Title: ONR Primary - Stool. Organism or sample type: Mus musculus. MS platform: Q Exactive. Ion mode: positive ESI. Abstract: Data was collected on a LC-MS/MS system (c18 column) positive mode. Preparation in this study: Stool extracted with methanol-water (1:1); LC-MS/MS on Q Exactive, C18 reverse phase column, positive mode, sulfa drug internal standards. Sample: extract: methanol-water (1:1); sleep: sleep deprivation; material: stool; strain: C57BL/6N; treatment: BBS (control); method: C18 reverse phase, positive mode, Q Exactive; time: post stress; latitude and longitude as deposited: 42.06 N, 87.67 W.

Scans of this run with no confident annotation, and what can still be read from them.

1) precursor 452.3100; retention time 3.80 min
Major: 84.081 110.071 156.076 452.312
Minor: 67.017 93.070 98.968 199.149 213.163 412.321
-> Low-mass fragments fit 156.076 C6H10N3O2+, 93.070 C7H9+, 84.081 C5H10N+. Tentative formulas, best first: C24H42N3O5+ (89% of fragment height). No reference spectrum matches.

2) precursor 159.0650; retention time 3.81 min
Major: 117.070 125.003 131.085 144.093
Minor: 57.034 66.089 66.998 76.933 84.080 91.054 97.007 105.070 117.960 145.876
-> Low-mass fragments fit 105.070 C8H9+, 91.054 C7H7+, 57.034 C3H5O+. No formula scored well. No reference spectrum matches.

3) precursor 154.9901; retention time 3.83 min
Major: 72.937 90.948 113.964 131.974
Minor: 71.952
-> Likely inorganic or metal-containing ion.

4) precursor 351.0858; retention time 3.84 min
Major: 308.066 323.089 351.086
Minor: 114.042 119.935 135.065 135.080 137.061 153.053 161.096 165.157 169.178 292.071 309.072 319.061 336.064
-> Ion formula probably C20H15O6+. This scan alone may not settle the call.

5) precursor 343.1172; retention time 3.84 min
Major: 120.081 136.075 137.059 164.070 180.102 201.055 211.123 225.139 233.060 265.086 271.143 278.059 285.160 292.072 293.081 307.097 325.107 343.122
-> Precursor loses H2O to 325.107, 2 H2O to 307.097. Low-mass fragments fit 120.081 C8H10N+. No formula scored well. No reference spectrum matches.

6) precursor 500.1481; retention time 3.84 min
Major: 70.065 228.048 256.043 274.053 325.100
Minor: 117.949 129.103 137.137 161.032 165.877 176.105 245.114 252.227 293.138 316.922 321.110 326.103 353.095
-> Low-mass fragments fit 129.103 C6H13N2O+, 70.065 C4H8N+. Tentative formulas, best first: C24H26N3O7S+ (82% of fragment height). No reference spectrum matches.

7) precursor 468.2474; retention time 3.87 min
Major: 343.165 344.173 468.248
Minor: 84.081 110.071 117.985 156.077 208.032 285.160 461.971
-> Low-mass fragments fit 110.071 C5H8N3+, 84.081 C5H10N+. No formula scored well. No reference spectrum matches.

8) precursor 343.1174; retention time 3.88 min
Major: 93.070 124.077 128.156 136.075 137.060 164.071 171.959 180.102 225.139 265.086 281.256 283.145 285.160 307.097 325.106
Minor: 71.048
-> Ion formula probably C19H19O6+.

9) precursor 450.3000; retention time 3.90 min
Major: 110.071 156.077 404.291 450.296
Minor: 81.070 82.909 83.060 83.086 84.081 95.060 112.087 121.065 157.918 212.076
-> Low-mass fragments fit 110.071 C5H8N3+, 95.060 C5H7N2+, 84.081 C5H10N+, 83.086 C6H11+, 81.070 C6H9+. No formula scored well. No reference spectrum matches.

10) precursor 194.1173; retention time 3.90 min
Major: 58.066 [C3H8N+] 135.044 [C8H7O2+] 194.117 [C11H16NO2+ (precursor)]
Minor: 71.952 93.070 [C7H9+] 107.049 [C7H7O+] 135.116 [C10H15+]
-> [M]+ of C11H16NO2; a weak lead is (4-carboxyphenyl)methyl-trimethylazanium, C[N+](C)(C)Cc1ccc(C(=O)O)cc1 or something close to it.
Ranked candidates for C11H16NO2 [M]+: (4-carboxyphenyl)methyl-trimethylazanium, C[N+](C)(C)Cc1ccc(C(=O)O)cc1 0.49; (3-carboxyphenyl)methyl-trimethylazanium, C[N+](C)(C)Cc1cccc(C(=O)O)c1 0.06; other 0.45

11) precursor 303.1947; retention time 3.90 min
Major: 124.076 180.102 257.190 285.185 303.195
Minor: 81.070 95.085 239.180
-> Composition C19H27O3+; not identified further. This scan alone may not settle the call. Much of the strong signal is not assigned to this ion.

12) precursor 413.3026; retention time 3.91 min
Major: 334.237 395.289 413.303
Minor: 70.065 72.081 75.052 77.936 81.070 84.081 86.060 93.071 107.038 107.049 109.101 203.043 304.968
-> Low-mass fragments fit 109.101 C8H13+, 107.049 C7H7O+, 86.060 C4H8NO+, 84.081 C5H10N+, 81.070 C6H9+, 72.081 C4H10N+, 70.065 C4H8N+. No formula scored well. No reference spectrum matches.

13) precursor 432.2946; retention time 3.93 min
Major: 128.071 [C6H10NO2+] 146.081 [C6H12NO3+] 246.169 [C12H24NO4+] 432.297 [C22H42NO7+ (precursor)]
Minor: 60.045 [C2H6NO+] 87.044 [C4H7O2+] 107.086 [C8H11+] 109.101 [C8H13+] 414.229
-> Ion formula probably C22H42NO7+. This scan alone may not settle the call.

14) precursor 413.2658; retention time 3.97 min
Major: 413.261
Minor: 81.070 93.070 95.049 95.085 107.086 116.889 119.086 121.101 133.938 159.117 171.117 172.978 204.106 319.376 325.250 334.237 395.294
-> Low-mass fragments fit 171.117 C13H15+, 159.117 C12H15+, 121.101 C9H13+, 119.086 C9H11+, 107.086 C8H11+, 95.085 C7H11+, 95.049 C6H7O+, 93.070 C7H9+, 81.070 C6H9+. No formula scored well. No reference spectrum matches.

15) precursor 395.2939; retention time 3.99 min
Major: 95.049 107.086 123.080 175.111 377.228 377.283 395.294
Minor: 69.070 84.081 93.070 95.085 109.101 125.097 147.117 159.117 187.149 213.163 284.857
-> Precursor loses H2O to 377.283. Low-mass fragments fit 159.117 C12H15+, 147.117 C11H15+, 125.097 C8H13O+, 109.101 C8H13+, 107.086 C8H11+, 95.085 C7H11+, 95.049 C6H7O+, 93.070 C7H9+, 84.081 C5H10N+, 69.070 C5H9+. No formula scored well. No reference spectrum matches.

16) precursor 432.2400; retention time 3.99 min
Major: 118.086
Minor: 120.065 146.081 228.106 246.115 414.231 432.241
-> Tentative formulas, best first: C21H38NO6S+ (75% of fragment height). Top candidate: [M+H]+ of C21H37NO6S. If C21H38NO6S+: fragments: 414.231 C21H36NO5S+, 246.115 C11H20NO3S+, 146.081 C6H12NO3+, 120.065 C4H10NO3+, 118.086 C5H12NO2+. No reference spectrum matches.

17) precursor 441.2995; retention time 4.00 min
Major: 145.029 [C9H5O2+] 177.055 [C10H9O3+] 265.154
Minor: 70.066 81.070 [C6H9+] 84.081 95.086 [C7H11+] 109.101 [C8H13+] 121.101 [C9H13+] 128.070 130.087 133.102 [C10H13+] 171.116 [C13H15+] 183.132 206.816 238.131 326.160 343.971
-> Composition C28H41O4+; not identified further. This scan alone may not settle the call.

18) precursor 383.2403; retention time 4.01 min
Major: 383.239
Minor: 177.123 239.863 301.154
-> Ion formula probably C19H36NaO6+. This scan alone may not settle the call.

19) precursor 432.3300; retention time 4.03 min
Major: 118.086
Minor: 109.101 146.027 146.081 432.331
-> Low-mass fragments fit 146.081 C6H12NO3+, 118.086 C5H12NO2+, 109.101 C8H13+. Tentative formulas, best first: C23H46NO6+ (74% of fragment height). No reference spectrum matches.

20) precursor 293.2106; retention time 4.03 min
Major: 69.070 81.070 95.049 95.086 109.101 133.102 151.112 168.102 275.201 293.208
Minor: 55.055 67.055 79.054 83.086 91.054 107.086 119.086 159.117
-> Precursor loses H2O to 275.201. Low-mass fragments fit 159.117 C12H15+, 151.112 C10H15O+, 133.102 C10H13+, 119.086 C9H11+, 109.101 C8H13+, 107.086 C8H11+, 95.086 C7H11+, 95.049 C6H7O+, 91.054 C7H7+, 83.086 C6H11+, 81.070 C6H9+, 79.054 C6H7+, 69.070 C5H9+, 67.055 C5H7+, 55.055 C4H7+. No formula scored well. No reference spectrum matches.

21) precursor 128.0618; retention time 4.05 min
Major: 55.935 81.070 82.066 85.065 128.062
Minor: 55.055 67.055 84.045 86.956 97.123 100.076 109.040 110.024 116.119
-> Likely inorganic or metal-containing ion. This scan alone may not settle the call.

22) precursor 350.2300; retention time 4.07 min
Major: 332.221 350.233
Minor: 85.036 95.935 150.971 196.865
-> Tentative formulas, best first: C18H33NNaO4+ (47% of fragment height). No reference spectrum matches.

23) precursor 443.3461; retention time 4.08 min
Major: 84.081 [C5H10N+] 130.086 [C6H12NO2+] 257.222 [C14H29N2O2+] 443.346 [C24H47N2O5+ (precursor)]
Minor: 70.065 [C4H8N+] 81.070 [C6H9+] 95.086 [C7H11+] 109.101 [C8H13+] 128.143 [C8H18N+] 159.116 [C12H15+] 177.055 [C10H9O3+] 196.205 [C13H26N+] 315.227 [C16H31N2O4+]
-> Ion formula probably C24H47N2O5+. This scan alone may not settle the call.

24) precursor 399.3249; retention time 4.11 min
Major: 72.081 89.941 99.080 [C6H11O+] 105.070 [C8H9+] 107.085 [C8H11+] 109.101 [C8H13+] 133.101 [C10H13+] 145.101 [C11H13+] 159.116 [C12H15+] 253.195 [C19H25+] 381.316 [C27H41O+] 399.324 [C27H43O2+ (precursor)]
-> Tentatively Secalciferol, C=C1CCC(O)CC1=CC=C1CCCC2(C)C1CCC2C(C)CCC(O)C(C)(C)O (C27H44O3, [M+H-H2O]+). Class: Steroids and steroid derivatives.
Ranked candidates for C27H44O3 [M+H-H2O]+: Secalciferol, C=C1CCC(O)CC1=CC=C1CCCC2(C)C1CCC2C(C)CCC(O)C(C)(C)O 0.51; other 0.49

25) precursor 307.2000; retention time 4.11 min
Major: 122.096 [C8H12N+] 182.117 [C10H16NO2+] 247.180 [C15H23N2O+]
Minor: 83.086 [C6H11+] 126.091 [C7H12NO+] 164.107 [C10H14NO+] 307.197
-> Ion formula probably C17H27N2O3+.
